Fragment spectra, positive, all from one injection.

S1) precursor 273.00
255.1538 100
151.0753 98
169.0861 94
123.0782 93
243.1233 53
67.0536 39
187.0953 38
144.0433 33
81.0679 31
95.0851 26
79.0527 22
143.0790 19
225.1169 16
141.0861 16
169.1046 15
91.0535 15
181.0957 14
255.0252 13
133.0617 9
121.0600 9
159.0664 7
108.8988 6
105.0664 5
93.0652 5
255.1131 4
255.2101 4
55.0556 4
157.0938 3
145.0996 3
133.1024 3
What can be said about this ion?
Reads as inorganic or metal-containing ion. This scan alone may not settle the call. Confidence 0.78. Retention time: 609 s.

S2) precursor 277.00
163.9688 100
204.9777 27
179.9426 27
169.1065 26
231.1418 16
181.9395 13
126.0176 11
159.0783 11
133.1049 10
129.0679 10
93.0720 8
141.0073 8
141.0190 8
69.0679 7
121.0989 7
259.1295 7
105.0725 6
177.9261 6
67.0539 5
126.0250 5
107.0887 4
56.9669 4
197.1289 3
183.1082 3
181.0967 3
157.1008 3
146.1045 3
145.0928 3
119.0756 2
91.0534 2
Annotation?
Reads as inorganic or metal-containing ion. This scan alone may not settle the call. Confidence 0.78. Retention time: 608 s.

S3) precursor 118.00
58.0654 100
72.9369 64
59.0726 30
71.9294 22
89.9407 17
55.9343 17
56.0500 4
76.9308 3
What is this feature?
Reads as inorganic or metal-containing ion. Confidence 0.80. Retention time: 610 s.

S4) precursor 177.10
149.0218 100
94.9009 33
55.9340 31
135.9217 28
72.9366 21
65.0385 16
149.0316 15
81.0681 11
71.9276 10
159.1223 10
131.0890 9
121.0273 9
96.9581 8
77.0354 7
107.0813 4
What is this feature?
Reads as inorganic or metal-containing ion. This scan alone may not settle the call. Confidence 0.78. Retention time: 610 s.

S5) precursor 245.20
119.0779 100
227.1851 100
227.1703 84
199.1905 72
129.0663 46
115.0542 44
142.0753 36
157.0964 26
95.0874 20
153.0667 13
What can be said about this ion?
Reads as inorganic or metal-containing ion. This scan alone may not settle the call. Confidence 0.78. Retention time: 608 s.

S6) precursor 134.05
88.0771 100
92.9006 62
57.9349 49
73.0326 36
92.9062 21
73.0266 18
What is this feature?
Reads as inorganic or metal-containing ion. This scan alone may not settle the call. Confidence 0.78. Retention time: 609 s.

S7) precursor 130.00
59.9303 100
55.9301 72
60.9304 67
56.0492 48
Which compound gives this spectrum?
Reads as inorganic or metal-containing ion. Confidence 0.80. Retention time: 608 s.

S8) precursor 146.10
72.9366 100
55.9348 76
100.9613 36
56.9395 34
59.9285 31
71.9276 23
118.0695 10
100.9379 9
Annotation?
Reads as inorganic or metal-containing ion. Confidence 0.80. Retention time: 610 s.

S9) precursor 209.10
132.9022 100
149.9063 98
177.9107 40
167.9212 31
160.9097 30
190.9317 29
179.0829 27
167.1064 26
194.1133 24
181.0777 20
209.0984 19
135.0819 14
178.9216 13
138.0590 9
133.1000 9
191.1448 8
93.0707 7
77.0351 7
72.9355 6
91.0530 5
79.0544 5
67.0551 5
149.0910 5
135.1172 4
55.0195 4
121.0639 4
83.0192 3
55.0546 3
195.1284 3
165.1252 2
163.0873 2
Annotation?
Reads as inorganic or metal-containing ion. Confidence 0.80. Retention time: 608 s.

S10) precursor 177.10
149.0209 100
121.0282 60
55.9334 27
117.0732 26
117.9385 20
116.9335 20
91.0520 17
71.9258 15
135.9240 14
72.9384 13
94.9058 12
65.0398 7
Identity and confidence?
Reads as inorganic or metal-containing ion. This scan alone may not settle the call. Confidence 0.78. Retention time: 607 s.

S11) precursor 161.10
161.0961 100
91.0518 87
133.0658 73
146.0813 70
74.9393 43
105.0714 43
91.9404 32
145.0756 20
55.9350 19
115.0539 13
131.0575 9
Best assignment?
Reads as inorganic or metal-containing ion. This scan alone may not settle the call. Confidence 0.78. Retention time: 610 s.

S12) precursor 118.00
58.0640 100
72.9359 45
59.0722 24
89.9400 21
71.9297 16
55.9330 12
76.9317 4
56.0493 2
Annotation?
Reads as inorganic or metal-containing ion. Confidence 0.80. Retention time: 608 s.

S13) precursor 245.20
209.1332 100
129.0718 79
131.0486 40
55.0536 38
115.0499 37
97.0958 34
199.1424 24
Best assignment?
Reads as inorganic or metal-containing ion. This scan alone may not settle the call. Confidence 0.78. Retention time: 611 s.

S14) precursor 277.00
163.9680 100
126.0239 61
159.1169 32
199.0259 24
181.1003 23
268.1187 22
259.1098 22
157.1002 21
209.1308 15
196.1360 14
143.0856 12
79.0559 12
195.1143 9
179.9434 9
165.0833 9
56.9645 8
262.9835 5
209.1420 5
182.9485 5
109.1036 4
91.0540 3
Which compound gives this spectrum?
Reads as inorganic or metal-containing ion. This scan alone may not settle the call. Confidence 0.78. Retention time: 610 s.

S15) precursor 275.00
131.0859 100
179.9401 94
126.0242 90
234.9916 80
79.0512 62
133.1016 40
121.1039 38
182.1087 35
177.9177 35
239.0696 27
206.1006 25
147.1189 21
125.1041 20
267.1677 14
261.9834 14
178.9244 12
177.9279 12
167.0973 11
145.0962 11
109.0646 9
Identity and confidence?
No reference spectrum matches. Formula: undetermined. Retention time: 608 s.

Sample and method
Organism: Mus musculus
MS platform: ABI Sciex 5600 TripleTOF
Study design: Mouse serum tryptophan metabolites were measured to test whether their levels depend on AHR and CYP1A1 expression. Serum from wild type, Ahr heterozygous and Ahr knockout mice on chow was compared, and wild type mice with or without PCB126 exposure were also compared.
Run details: material: serum; treatment: none (chow diet); genotype: Ahr heterozygous (Ahr+/-); chromatography: Reversed phase; ACQUITY UPLC BEH C18 (100 x 2.1mm,1.7um)
Data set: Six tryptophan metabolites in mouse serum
